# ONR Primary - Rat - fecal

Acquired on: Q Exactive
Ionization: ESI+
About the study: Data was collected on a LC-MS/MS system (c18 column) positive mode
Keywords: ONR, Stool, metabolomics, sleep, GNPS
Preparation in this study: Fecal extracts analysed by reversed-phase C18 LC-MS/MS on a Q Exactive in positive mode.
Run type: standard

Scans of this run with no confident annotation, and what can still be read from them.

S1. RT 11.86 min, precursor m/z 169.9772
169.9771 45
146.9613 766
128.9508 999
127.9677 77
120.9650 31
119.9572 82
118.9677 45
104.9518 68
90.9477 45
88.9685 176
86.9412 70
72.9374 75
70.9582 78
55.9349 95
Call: Reads as inorganic or metal-containing ion.

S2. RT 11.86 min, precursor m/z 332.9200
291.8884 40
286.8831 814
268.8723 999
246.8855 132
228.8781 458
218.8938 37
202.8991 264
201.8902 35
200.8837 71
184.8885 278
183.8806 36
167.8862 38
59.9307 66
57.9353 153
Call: Reads as inorganic or metal-containing ion.

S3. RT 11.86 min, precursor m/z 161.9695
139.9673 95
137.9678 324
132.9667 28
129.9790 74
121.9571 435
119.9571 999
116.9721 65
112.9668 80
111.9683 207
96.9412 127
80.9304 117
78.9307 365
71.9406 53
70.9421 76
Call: Reads as inorganic or metal-containing ion.

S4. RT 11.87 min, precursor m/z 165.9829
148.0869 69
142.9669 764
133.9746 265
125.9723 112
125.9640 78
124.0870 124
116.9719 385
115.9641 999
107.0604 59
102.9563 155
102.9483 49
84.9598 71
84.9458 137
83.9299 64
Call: Reads as inorganic or metal-containing ion.

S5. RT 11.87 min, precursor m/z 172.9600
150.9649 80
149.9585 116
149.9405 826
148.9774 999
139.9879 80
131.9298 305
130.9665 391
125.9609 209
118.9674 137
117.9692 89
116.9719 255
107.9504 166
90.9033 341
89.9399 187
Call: Reads as inorganic or metal-containing ion.

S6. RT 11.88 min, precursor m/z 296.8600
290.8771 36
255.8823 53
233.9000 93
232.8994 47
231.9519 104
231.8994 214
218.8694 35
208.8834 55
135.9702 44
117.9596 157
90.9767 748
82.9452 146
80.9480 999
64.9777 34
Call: Reads as inorganic or metal-containing ion.

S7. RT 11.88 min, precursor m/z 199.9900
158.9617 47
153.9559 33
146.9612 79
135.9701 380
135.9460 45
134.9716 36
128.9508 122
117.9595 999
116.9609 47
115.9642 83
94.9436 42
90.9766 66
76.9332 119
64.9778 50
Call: Reads as inorganic or metal-containing ion.

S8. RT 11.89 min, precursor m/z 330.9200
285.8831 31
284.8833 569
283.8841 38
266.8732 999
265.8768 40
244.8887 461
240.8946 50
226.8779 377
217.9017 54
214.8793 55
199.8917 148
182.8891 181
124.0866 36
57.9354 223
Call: Reads as inorganic or metal-containing ion.

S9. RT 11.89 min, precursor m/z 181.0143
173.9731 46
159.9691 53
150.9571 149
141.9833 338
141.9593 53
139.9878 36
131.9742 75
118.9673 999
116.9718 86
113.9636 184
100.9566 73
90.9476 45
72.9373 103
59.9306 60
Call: Reads as inorganic or metal-containing ion.

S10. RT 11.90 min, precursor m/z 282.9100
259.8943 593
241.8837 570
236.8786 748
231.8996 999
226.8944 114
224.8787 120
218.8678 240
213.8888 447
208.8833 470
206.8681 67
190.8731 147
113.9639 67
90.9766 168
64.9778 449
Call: Reads as inorganic or metal-containing ion.

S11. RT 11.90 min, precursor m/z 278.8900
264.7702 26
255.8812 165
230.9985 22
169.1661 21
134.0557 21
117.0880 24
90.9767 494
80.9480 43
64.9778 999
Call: Reads as inorganic or metal-containing ion.

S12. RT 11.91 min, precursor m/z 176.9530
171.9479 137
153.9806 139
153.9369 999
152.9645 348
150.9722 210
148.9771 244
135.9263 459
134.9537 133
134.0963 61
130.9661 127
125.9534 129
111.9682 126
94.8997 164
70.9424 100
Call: Reads as inorganic or metal-containing ion. A better scan would help confirm this.

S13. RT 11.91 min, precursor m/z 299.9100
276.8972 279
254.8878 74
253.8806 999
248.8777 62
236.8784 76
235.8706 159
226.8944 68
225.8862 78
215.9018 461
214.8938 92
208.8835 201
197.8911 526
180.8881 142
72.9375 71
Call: Reads as inorganic or metal-containing ion.

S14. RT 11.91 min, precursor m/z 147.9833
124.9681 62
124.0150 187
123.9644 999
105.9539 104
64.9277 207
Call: Reads as inorganic or metal-containing ion.

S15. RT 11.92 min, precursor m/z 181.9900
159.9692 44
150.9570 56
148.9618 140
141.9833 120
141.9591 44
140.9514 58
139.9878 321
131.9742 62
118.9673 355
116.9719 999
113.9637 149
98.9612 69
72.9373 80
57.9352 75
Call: Reads as inorganic or metal-containing ion.

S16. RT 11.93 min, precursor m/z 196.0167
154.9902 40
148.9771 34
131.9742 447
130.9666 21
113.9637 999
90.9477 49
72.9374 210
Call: Reads as inorganic or metal-containing ion.

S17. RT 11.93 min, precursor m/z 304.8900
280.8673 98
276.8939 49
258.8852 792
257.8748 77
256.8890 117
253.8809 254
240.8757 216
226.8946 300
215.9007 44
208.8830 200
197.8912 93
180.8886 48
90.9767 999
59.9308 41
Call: Reads as inorganic or metal-containing ion.

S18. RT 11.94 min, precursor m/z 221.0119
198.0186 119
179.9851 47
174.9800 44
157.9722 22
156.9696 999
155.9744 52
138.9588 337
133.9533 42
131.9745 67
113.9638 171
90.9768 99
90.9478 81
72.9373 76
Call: Reads as inorganic or metal-containing ion.

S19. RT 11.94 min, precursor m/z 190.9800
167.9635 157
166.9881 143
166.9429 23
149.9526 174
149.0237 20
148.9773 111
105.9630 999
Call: Reads as inorganic or metal-containing ion.

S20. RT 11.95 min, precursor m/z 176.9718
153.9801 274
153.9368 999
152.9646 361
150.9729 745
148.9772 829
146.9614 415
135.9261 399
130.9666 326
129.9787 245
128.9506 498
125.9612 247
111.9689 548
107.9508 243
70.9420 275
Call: Reads as inorganic or metal-containing ion.

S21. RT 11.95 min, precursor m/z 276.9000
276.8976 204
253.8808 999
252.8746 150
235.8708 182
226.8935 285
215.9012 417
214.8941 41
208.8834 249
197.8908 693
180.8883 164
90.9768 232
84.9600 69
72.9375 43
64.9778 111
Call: Reads as inorganic or metal-containing ion.

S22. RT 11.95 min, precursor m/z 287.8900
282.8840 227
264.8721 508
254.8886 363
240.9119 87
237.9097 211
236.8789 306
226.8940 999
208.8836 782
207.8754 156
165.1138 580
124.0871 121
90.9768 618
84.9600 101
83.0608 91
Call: Reads as inorganic or metal-containing ion.

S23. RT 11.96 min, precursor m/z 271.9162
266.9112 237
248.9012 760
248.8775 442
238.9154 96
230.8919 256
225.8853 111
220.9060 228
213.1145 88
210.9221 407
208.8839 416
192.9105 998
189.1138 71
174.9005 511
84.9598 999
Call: Reads as inorganic or metal-containing ion.

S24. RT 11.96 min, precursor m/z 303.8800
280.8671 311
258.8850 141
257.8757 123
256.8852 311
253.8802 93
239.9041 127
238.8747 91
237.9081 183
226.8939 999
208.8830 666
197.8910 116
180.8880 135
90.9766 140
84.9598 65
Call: Reads as inorganic or metal-containing ion.

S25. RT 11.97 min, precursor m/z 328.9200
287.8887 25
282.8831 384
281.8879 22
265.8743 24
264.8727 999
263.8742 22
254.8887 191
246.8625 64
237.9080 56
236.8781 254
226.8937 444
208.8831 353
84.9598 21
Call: Reads as inorganic or metal-containing ion.

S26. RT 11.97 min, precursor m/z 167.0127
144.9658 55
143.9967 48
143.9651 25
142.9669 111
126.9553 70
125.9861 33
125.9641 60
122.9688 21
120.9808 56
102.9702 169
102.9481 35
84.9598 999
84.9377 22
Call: Reads as inorganic or metal-containing ion.

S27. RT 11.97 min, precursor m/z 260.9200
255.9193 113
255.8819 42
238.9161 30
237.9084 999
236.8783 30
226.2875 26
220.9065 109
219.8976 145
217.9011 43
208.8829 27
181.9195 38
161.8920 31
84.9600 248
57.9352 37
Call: Reads as inorganic or metal-containing ion.

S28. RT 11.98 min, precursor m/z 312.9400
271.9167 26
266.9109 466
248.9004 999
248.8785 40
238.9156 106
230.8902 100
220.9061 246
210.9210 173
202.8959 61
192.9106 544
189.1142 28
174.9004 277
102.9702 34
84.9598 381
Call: Reads as inorganic or metal-containing ion.

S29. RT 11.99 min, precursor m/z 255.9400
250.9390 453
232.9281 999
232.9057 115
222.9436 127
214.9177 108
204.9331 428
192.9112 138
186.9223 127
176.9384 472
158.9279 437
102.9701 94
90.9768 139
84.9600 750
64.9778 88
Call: Reads as inorganic or metal-containing ion.
